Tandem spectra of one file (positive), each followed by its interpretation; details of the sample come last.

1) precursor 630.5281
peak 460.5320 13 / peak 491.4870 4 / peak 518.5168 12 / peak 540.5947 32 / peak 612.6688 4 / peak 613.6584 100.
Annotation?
Likely inorganic or metal-containing ion. RT = 12.0 min

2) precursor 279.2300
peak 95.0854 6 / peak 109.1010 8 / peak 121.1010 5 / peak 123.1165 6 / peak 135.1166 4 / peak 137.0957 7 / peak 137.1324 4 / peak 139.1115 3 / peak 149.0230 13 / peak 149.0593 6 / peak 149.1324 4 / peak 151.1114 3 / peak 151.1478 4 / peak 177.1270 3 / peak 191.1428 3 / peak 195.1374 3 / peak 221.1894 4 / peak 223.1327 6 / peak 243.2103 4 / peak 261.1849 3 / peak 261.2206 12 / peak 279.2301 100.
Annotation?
Mass differences fit H2O to 261.2206, 2 H2O to 243.2103. Ion formula C18H31O2+; adduct and structure open. RT = 12.4 min

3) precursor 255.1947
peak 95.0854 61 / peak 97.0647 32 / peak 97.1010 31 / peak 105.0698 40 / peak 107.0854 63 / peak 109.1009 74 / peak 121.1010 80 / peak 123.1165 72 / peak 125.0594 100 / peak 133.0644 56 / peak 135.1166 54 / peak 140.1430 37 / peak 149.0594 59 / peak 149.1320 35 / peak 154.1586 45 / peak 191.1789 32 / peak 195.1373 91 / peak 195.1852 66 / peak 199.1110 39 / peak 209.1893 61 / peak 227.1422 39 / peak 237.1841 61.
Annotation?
Mass differences fit H2O to 237.1841, CH2O2 to 209.1893, CH2O2 + H2O to 191.1789. Ion C15H27O3+, likely [M+H]+ of C15H26O3; structure open. RT = 11.9 min

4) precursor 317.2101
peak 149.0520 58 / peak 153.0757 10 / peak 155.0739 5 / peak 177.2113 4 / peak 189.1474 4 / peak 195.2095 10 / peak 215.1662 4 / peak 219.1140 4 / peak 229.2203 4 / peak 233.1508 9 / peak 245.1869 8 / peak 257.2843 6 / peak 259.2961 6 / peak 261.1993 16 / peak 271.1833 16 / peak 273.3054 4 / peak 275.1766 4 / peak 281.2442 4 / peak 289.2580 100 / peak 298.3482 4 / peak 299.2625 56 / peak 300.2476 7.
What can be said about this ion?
Ion formula C20H29O3+; adduct and structure open. This scan alone may not settle the call. Some main peaks are unassigned, so the spectrum may be mixed. RT = 11.7 min

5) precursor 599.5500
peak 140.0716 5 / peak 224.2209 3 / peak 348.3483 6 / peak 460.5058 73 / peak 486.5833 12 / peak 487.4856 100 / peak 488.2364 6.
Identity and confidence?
Ion C35H67N8+, likely [M+H]+ of C35H66N8; structure open. This scan alone may not settle the call. RT = 11.6 min.
Chance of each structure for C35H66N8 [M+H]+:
- CC(C)(C)CC(C)(C)Nc1nc2nc(n1)N(C1CC(C)(C)NC(C)(C)C1)CCCCCCN2C1CC(C)(C)NC(C)(C)C1 0.18
- Cc1nc(NC2CCCCC2)nc(N(CCCCCCN(C)C2CC(C)(C)NC(C)(C)C2)C2CC(C)(C)NC(C)(C)C2)n1 0.04
- not listed 0.78

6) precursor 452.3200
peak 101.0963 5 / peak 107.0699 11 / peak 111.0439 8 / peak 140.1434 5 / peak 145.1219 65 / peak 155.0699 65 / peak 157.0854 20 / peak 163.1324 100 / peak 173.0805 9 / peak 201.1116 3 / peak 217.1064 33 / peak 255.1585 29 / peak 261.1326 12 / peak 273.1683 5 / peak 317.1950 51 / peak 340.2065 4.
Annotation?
[M+NH4]+ of C22H42O8, probably Bis[2-(2-butoxyethoxy)ethyl] hexandioate, CCCCOCCOCCOC(=O)CCCCC(=O)OCCOCCOCCCC. RT = 11.7 min.
Chance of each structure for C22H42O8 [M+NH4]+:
- Bis[2-(2-butoxyethoxy)ethyl] hexandioate, CCCCOCCOCCOC(=O)CCCCC(=O)OCCOCCOCCCC 0.72
- bis[2-[2-(2-methylpropoxy)ethoxy]ethyl] hexanedioate, CC(C)COCCOCCOC(=O)CCCCC(=O)OCCOCCOCC(C)C 0.07
- bis[2-(2-butoxyethoxy)ethyl] 3-methylpentanedioate, CCCCOCCOCCOC(=O)CC(C)CC(=O)OCCOCCOCCCC 0.03
- not listed 0.18

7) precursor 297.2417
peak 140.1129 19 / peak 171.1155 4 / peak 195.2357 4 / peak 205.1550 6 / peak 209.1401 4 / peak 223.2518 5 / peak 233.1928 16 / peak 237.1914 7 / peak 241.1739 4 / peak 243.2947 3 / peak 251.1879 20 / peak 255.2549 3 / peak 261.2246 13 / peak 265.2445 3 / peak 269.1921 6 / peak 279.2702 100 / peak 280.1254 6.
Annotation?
Ion formula C18H33O3+; adduct and structure open. This scan alone may not settle the call. Some main peaks are unassigned, so the spectrum may be mixed. RT = 12.4 min

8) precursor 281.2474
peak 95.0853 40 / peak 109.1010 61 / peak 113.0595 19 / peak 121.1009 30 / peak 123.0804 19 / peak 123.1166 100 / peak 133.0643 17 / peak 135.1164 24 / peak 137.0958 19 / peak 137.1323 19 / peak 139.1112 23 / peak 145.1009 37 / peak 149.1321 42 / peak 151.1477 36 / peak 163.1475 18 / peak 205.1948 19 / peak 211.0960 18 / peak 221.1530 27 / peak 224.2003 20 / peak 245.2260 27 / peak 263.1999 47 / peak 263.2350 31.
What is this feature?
Mass differences fit 2 H2O to 245.2260. Tentative composition C18H33O2+. This scan alone may not settle the call. RT = 12.3 min

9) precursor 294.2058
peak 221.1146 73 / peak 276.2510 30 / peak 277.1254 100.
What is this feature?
Ion formula C17H28NO3+; adduct and structure open. This scan alone may not settle the call. Some main peaks are unassigned, so the spectrum may be mixed. RT = 12.1 min

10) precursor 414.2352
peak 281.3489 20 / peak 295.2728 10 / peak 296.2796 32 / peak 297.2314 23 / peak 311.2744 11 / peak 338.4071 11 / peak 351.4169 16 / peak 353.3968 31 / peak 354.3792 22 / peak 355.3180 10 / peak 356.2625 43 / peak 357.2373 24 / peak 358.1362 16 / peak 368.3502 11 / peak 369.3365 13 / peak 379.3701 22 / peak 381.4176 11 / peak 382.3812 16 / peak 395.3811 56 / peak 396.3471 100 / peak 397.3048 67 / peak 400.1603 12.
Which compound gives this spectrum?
Tentative composition C21H33N3NaO4+. This ion alone may not settle the call. Some main peaks are unassigned, so the spectrum may be mixed. RT = 11.8 min

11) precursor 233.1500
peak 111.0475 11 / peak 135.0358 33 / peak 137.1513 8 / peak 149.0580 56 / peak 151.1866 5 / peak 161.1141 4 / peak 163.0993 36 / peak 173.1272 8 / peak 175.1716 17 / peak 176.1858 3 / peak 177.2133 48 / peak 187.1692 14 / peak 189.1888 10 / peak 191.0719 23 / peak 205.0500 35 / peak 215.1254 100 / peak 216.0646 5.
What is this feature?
Ion formula C13H22NaO2+; adduct and structure open. This ion alone may not settle the call. Some main peaks are unassigned, so the spectrum may be mixed. RT = 12.3 min

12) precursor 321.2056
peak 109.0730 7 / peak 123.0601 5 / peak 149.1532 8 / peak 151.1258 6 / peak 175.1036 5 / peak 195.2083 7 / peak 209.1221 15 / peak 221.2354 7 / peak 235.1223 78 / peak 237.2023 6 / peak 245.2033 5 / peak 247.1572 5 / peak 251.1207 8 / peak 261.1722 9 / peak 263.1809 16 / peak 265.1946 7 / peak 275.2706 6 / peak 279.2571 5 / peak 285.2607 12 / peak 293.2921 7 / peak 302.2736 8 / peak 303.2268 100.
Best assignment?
Tentative composition C19H29O4+. This scan alone may not settle the call. Some main peaks are unassigned, so the spectrum may be mixed. RT = 11.8 min

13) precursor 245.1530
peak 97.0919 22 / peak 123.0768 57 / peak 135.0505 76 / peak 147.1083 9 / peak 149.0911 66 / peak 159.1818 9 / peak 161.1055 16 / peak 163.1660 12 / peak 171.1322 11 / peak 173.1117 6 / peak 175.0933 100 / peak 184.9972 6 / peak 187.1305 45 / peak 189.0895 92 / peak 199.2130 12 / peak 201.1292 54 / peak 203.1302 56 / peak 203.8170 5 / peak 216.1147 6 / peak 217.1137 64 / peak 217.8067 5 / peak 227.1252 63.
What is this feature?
Ion formula C16H21O2+; adduct and structure open. This scan alone may not settle the call. Some main peaks are unassigned, so the spectrum may be mixed. RT = 11.7 min

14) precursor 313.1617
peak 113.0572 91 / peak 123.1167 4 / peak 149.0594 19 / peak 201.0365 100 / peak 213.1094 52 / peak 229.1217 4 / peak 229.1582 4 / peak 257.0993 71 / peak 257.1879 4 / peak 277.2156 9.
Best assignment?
Mass differences fit C4H8 to 257.0993. Main product ions: 257.0993 C10H18NaO6+, 213.1094 C9H18NaO4+, 201.0365 C6H10NaO6+, 113.0572 C4H10NaO2+. Ion C14H26NaO6+, likely [M+Na]+ of C14H26O6; structure open. RT = 12.2 min.
Chance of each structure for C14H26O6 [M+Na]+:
- CC(C)(C)OC(=O)OCCCCOC(=O)OC(C)(C)C (in silico) 0.14
- not listed 0.86

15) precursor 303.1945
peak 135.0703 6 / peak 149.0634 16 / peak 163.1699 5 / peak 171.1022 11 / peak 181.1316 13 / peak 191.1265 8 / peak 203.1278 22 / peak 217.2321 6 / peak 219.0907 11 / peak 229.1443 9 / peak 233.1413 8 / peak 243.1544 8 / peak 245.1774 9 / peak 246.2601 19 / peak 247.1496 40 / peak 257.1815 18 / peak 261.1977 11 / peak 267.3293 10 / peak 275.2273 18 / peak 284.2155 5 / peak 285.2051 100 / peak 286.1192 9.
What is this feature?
Ion formula C19H27O3+; adduct and structure open. This scan alone may not settle the call. Some main peaks are unassigned, so the spectrum may be mixed. RT = 12.4 min

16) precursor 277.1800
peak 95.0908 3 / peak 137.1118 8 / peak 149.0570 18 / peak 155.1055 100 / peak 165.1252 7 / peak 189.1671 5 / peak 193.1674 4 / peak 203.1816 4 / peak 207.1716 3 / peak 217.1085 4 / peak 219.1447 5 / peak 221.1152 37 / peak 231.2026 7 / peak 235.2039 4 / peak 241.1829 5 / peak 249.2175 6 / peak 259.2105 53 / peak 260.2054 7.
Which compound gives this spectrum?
Ion formula C17H25O3+; adduct and structure open. This scan alone may not settle the call. RT = 11.8 min

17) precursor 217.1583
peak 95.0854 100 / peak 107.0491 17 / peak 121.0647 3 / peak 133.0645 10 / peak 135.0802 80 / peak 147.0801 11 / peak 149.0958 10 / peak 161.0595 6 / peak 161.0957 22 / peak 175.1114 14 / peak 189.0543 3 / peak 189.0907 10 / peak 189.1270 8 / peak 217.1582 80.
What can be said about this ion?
Mass differences fit C3H6 to 175.1114, C4H8 to 161.0957. Ion C15H21O+, likely [M+H]+ of C15H20O; structure open. RT = 12.3 min

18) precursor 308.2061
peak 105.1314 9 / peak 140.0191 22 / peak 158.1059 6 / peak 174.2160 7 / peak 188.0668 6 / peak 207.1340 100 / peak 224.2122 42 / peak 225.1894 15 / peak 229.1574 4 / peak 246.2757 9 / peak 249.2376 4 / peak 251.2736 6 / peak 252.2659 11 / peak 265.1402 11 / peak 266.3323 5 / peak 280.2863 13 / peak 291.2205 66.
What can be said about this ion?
Tentative composition C14H30NO6+. This ion alone may not settle the call. Some main peaks are unassigned, so the spectrum may be mixed. RT = 12.5 min

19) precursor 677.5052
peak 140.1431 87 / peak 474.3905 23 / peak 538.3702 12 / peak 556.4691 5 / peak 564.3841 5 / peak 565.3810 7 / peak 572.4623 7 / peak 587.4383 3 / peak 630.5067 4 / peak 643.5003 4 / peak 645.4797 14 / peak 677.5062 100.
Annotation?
Mass differences fit CH4O to 645.4797. Tentative composition C37H74O8P+. This scan alone may not settle the call. RT = 12.0 min

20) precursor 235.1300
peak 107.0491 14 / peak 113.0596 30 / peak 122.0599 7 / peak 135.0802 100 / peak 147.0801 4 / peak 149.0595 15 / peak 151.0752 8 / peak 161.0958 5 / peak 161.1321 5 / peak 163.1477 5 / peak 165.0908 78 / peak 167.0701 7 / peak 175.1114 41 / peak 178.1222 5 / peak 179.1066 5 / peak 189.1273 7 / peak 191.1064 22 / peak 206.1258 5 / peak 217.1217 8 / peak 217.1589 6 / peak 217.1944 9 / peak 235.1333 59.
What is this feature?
Ion C14H19O3+, likely [M+H]+ of C14H18O3; structure open. RT = 11.7 min

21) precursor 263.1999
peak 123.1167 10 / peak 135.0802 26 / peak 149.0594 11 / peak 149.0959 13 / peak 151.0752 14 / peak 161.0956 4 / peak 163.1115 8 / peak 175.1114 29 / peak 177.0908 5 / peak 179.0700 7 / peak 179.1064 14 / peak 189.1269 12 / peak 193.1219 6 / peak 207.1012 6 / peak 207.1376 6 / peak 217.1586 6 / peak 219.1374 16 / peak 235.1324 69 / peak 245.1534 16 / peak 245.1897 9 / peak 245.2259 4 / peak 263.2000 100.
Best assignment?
Mass differences fit H2O to 245.1897. Fragment formulas: 175.1114 C12H15O+, 135.0802 C9H11O+. Tentative composition C17H27O2+. RT = 11.7 min

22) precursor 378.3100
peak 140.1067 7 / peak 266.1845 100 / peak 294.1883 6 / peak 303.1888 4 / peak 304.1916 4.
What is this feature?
Tentative formulas, best first: C22H40N3O2+ (59% of fragment height). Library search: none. RT = 12.1 min

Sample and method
Sample origin: Homo sapiens
MS platform: LTQ Orbitrap Velos
This injection: time: 0 h; material: primary human airway epithelial cells; method: lipidomics LC-MS/MS positive mode, HSS T3 column, LTQ Orbitrap Velos; treatment: mock infection
Project: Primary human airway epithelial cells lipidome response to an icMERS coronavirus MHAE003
